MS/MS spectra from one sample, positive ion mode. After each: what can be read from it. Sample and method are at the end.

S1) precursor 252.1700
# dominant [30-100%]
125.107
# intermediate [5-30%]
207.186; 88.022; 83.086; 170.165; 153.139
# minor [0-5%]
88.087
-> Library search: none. Tentative formulas, best first: C13H22N3O2+ 0.09. Small ions: 170.165 C9H20N3+, 153.139 C9H17N2+, 125.107 C7H13N2+, 83.086 C6H11+. Retention time: 7.5 min.

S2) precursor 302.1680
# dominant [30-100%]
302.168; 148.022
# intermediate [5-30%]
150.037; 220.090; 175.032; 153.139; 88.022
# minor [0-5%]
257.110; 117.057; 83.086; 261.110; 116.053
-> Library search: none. Tentative formulas, best first: C17H24N3S+ 0.44. Retention time: 7.5 min.

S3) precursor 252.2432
# dominant [30-100%]
252.243 [precursor]
# intermediate [5-30%]
125.107 [C7H13N2+]
# minor [0-5%]
207.186 [C13H23N2+ (C2H7N lost)]; 88.022; 83.086 [C6H11+]; 170.165 [C9H20N3+ (C6H10 lost)]; 153.139 [C9H17N2+ (C6H13N lost)]
-> Tentatively 2,3-dicyclohexyl-1,1-dimethylguanidine, CN(C)C(=NC1CCCCC1)NC1CCCCC1 (C15H29N3, [M+H]+). Estimated probability 0.51. Retention time: 7.5 min.
Ranked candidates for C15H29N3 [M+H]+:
- 2,3-dicyclohexyl-1,1-dimethylguanidine, CN(C)C(=NC1CCCCC1)NC1CCCCC1: 51%
- something else: 49%

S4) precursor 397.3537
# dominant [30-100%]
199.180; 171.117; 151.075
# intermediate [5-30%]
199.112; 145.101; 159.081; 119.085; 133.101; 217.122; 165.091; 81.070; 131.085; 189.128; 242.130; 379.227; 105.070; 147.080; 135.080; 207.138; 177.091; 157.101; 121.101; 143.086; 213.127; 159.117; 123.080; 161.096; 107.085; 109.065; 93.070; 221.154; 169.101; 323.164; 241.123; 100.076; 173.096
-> The ion at 199.180 would be the monomer if this is a proton-bound dimer. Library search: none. Tentative formulas, best first: C22H45N4O2+ 0.40. Small ions: 171.117 C13H15+, 169.101 C13H13+, 159.117 C12H15+, 157.101 C12H13+, 145.101 C11H13+, 143.086 C11H11+, 135.080 C9H11O+, 133.101 C10H13+, 131.085 C10H11+, 123.080 C8H11O+, 121.101 C9H13+, 119.085 C9H11+, 109.065 C7H9O+, 107.085 C8H11+, 105.070 C8H9+, 100.076 C5H10NO+, 93.070 C7H9+, 81.070 C6H9+. Retention time: 7.5 min.

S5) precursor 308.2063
# dominant [30-100%]
173.081; 163.133 [C8H19O3+]
# intermediate [5-30%]
89.060 [C4H9O2+]; 155.070 [C8H11O3+]; 145.122 [C8H17O2+]; 107.070 [C4H11O3+]; 111.044 [C6H7O2+]; 217.107; 101.060 [C5H9O2+]; 255.159 [C14H23O4+ (2 H2O + NH3 lost)]; 129.055 [C6H9O3+]; 101.096 [C6H13O+]; 273.170 [C14H25O5+ (H2O + NH3 lost)]
# minor [0-5%]
157.086 [C8H13O3+]; 83.049; 291.183; 147.065
-> The ion is C14H30NO6+. Estimated probability 1.00. Retention time: 7.5 min.

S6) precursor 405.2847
# dominant [30-100%]
277.216 [C18H29O2+]
# intermediate [5-30%]
295.226 [C18H31O3+]; 121.101 [C9H13+]; 95.086 [C7H11+]; 81.070 [C6H9+]; 93.070 [C7H9+]; 107.086 [C8H11+]; 165.128 [C11H17O+]; 113.096 [C7H13O+]; 139.112 [C9H15O+]; 351.253 [C21H35O4+ (3 H2O lost)]; 119.085 [C9H11+]; 147.117 [C11H15+]; 151.112 [C10H15O+]; 95.049 [C6H7O+]; 369.264 [C21H37O5+ (2 H2O lost)]; 387.273 [C21H39O6+ (H2O lost)]; 183.138 [C11H19O2+]; 105.070 [C8H9+]; 85.101 [C6H13+]; 133.101 [C10H13+]; 387.176; 145.101 [C11H13+]; 99.081 [C6H11O+]; 79.054 [C6H7+]; 109.101 [C8H13+]; 203.128 [C10H19O4+]; 149.096 [C10H13O+]; 157.101 [C12H13+]; 109.065 [C7H9O+]; 141.127 [C9H17O+]; 313.143; 131.085 [C10H11+]; 161.133 [C12H17+]; 91.054 [C7H7+]; 135.081 [C9H11O+]
-> Tentatively the lipid MG 18:1;O3 (C21H40O7, [M+H]+). Estimated probability 0.53. Retention time: 7.5 min.

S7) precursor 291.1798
# dominant [30-100%]
173.081 [C8H13O4+]; 89.060 [C4H9O2+]; 155.070 [C8H11O3+]; 163.133 [C8H19O3+]
# intermediate [5-30%]
111.044 [C6H7O2+]; 107.070 [C4H11O3+]; 101.060 [C5H9O2+]; 145.122 [C8H17O2+]; 129.055 [C6H9O3+]; 101.096 [C6H13O+]; 213.164; 107.086 [C8H11+]; 157.101 [C12H13+]; 145.102 [C11H13+]; 259.169; 83.049 [C5H7O+]; 119.086 [C9H11+]; 171.117 [C13H15+]; 273.148; 133.101 [C10H13+]; 93.070 [C7H9+]; 185.133; 176.084; 231.138; 273.182; 231.102; 245.154; 159.117 [C12H15+]; 81.070 [C6H9+]; 213.128
# minor [0-5%]
95.086 [C7H11+]; 105.070 [C8H9+]; 121.101 [C9H13+]; 199.148; 217.107 [C10H17O5+ (C4H10O lost)]; 149.096 [C10H13O+]
-> Tentatively 6-[2-(2-butoxyethoxy)ethoxy]-6-oxohexanoic acid, CCCCOCCOCCOC(=O)CCCCC(=O)O or a related isomer (C14H26O6, [M+H]+). Estimated probability 0.50. Retention time: 7.5 min.
Ranked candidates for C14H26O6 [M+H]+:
- 6-[2-(2-butoxyethoxy)ethoxy]-6-oxohexanoic acid, CCCCOCCOCCOC(=O)CCCCC(=O)O: 20%
- something else: 80%

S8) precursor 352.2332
# dominant [30-100%]
173.081 [C8H13O4+]; 207.159 [C10H23O4+]; 229.143
# intermediate [5-30%]
155.070 [C8H11O3+]; 261.133; 89.060 [C4H9O2+]; 151.096 [C6H15O4+]; 111.044 [C6H7O2+]; 101.096 [C6H13O+]; 133.086 [C6H13O3+]; 145.122 [C8H17O2+]; 157.086 [C8H13O3+]; 189.148 [C10H21O3+]
# minor [0-5%]
101.060 [C5H9O2+]; 129.055; 303.180; 83.086; 83.049; 125.096; 215.127; 317.201
-> Tentatively 6-[2-[2-(2-butoxyethoxy)ethoxy]ethoxy]-6-oxohexanoic acid, CCCCOCCOCCOCCOC(=O)CCCCC(=O)O (C16H30O7, [M+NH4]+). Estimated probability 0.56. Retention time: 7.5 min.
Ranked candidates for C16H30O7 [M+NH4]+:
- 6-[2-[2-(2-butoxyethoxy)ethoxy]ethoxy]-6-oxohexanoic acid, CCCCOCCOCCOCCOC(=O)CCCCC(=O)O: 56%
- something else: 44%

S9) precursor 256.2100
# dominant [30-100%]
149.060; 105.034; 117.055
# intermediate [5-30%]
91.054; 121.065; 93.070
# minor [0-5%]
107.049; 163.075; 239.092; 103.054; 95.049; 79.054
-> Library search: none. No formula scored well. Retention time: 7.6 min.

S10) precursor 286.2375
# dominant [30-100%]
286.237 [precursor]
# intermediate [5-30%]
271.214; 240.196 [C14H26NO2+ (C2H6O lost)]; 112.076 [C6H10NO+]; 200.201 [C12H26NO+ (C4H6O2 lost)]
# minor [0-5%]
250.112; 88.076 [C4H10NO+]; 228.196 [C13H26NO2+ (C3H6O lost)]; 194.049; 143.094; 158.081 [C7H12NO3+]; 199.193; 87.068; 82.065 [C5H8N+]; 185.177; 86.060 [C4H8NO+]; 100.076 [C5H10NO+]; 182.049; 84.045 [C4H6NO+]; 268.206; 212.201; 110.060
-> Best ion formula, uncertain: C16H32NO3+. Estimated probability 0.75. Retention time: 7.6 min.

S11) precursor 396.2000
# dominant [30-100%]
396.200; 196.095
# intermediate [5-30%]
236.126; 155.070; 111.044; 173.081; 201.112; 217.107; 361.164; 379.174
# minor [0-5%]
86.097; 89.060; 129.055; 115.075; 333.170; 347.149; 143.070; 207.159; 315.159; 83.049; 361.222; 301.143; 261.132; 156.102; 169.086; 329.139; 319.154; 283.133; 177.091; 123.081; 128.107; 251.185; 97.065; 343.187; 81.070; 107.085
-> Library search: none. Tentative formulas, best first: C18H31NNaO7+ 0.09. Small ions: 173.081 C8H13O4+, 155.070 C8H11O3+, 111.044 C6H7O2+, 86.097 C5H12N+. Retention time: 7.6 min.

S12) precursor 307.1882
# dominant [30-100%]
307.188 [precursor]
# intermediate [5-30%]
275.162 [C15H24NaO3+ (CH4O lost)]; 289.179; 289.143; 133.101 [C10H13+]
# minor [0-5%]
187.112 [C13H15O+]; 229.123; 159.117 [C12H15+]; 247.132; 119.086 [C9H11+]; 201.127 [C14H17O+]; 107.085 [C8H11+]; 173.132 [C13H17+]; 243.139; 215.143 [C15H19O+ (CH9NaO3 lost)]; 173.097; 145.101 [C11H13+]; 261.149; 161.096 [C11H13O+]; 215.108; 179.107 [C11H15O2+]; 95.086 [C7H11+]; 275.127; 121.101 [C9H13+]; 105.070 [C8H9+]; 81.070 [C6H9+]; 171.117 [C13H15+]; 271.168; 93.070 [C7H9+]; 157.101 [C12H13+]; 205.123 [C13H17O2+]; 175.112; 183.117 [C14H15+]; 233.116; 109.065 [C7H9O+]; 88.022
-> Best ion formula, uncertain: C16H28NaO4+. The call may need more than this one scan. Estimated probability 0.59. Retention time: 7.6 min.

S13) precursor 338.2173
# dominant [30-100%]
173.081 [C8H13O4+]; 292.090; 321.171; 303.160; 115.039 [C5H7O3+]; 131.107 [C7H15O2+]; 275.165; 257.154
# intermediate [5-30%]
117.055 [C5H9O3+]; 285.149; 93.070 [C7H9+]; 133.101 [C10H13+]; 107.086 [C8H11+]; 243.138; 109.065 [C7H9O+]; 306.171; 145.101 [C11H13+]; 119.086 [C9H11+]; 321.135; 303.196; 171.117 [C13H15+]; 173.096 [C12H13O+]; 261.150; 121.101 [C9H13+]; 175.112 [C12H15O+]; 123.081 [C8H11O+]; 85.029 [C4H5O2+]; 235.134 [C14H19O3+]; 81.070 [C6H9+]; 285.185; 217.123; 187.149 [C14H19+]; 289.143; 275.129; 157.102 [C12H13+]; 105.070 [C8H9+]
-> Likely formula C15H28O7 ([M+NH4]+, ion C15H32NO7+). A better scan would help confirm this. Estimated probability 0.83. Retention time: 7.7 min.

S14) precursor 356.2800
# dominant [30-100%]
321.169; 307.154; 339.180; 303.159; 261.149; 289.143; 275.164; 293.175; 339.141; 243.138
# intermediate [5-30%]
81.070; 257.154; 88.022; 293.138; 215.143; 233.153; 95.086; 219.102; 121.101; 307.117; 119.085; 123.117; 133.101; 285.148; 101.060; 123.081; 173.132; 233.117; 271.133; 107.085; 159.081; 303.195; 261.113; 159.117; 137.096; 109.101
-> Likely formula C20H34O4 ([M+NH4]+, ion C20H38NO4+). Some main peaks are unassigned, so the spectrum may be mixed. Retention time: 7.7 min.

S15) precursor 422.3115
# dominant [30-100%]
277.216 [C18H29O2+]; 295.227 [C18H31O3+]; 369.264 [C21H37O5+ (2 H2O + NH3 lost)]
# intermediate [5-30%]
387.274 [C21H39O6+ (H2O + NH3 lost)]; 113.096 [C7H13O+]; 165.128 [C11H17O+]; 351.253 [C21H35O4+ (H9NO3 lost)]; 95.086 [C7H11+]; 85.101 [C6H13+]; 121.101 [C9H13+]; 81.070 [C6H9+]; 259.153; 189.112 [C9H17O4+]; 107.086 [C8H11+]; 185.117 [C10H17O3+]; 125.096 [C8H13O+]; 147.117 [C11H15+]; 139.112 [C9H15O+]; 93.070 [C7H9+]; 109.101 [C8H13+]; 183.138 [C11H19O2+]; 119.086 [C9H11+]; 387.182; 259.206 [C18H27O+]; 405.192; 95.049 [C6H7O+]; 133.101 [C10H13+]; 135.080 [C9H11O+]; 149.097 [C10H13O+]; 167.106 [C10H15O2+]; 241.142
# minor [0-5%]
99.081 [C6H11O+]; 105.070 [C8H9+]; 193.122 [C12H17O2+]; 131.086 [C10H11+]; 79.054 [C6H7+]
-> Tentatively the lipid MG 18:1;O3 (C21H40O7, [M+NH4]+). Estimated probability 0.50. Retention time: 7.7 min.

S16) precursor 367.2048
# dominant [30-100%]
153.139 [C9H17N2+]; 240.069 [C11H14NO3S+]
# intermediate [5-30%]
367.206 [precursor]; 213.058 [C10H13O3S+]; 181.086 [C10H13O3+]; 121.065 [C8H9O+]; 185.063 [C9H13O2S+]; 180.102 [C10H14NO2+]; 335.157; 257.128; 317.146
# minor [0-5%]
208.097 [C11H14NO3+]; 83.086 [C6H11+]; 107.085 [C8H11+]; 322.147 [C17H24NO3S+ (C2H7N lost)]; 95.086 [C7H11+]; 81.070; 121.101; 133.101; 173.097; 219.138; 119.086; 109.101; 159.117; 145.101; 148.076; 161.096; 93.070; 289.146; 149.096; 123.081; 109.065; 243.137; 105.070; 201.128; 171.116
-> Likely formula C19H30N2O3S ([M+H]+, ion C19H31N2O3S+). A better scan would help confirm this. Estimated probability 0.72. Retention time: 7.7 min.
Ranked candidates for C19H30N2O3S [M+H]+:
- O=C(CSCCO)NCCCOc1cccc(CN2CCCCC2)c1: 13%
- COc1ccc(CN(C(=S)NC(C)C)C2CCCC2)c(OC)c1OC: 5%
- something else: 82%

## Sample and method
Source given for the study: environmental samples
Acquired on: Q Exactive
Preparation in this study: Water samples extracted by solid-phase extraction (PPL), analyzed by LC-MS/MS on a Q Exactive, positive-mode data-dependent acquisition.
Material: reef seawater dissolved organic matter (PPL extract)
Extract: solid-phase extraction (PPL)
Setting: coral reef, Moorea
Study: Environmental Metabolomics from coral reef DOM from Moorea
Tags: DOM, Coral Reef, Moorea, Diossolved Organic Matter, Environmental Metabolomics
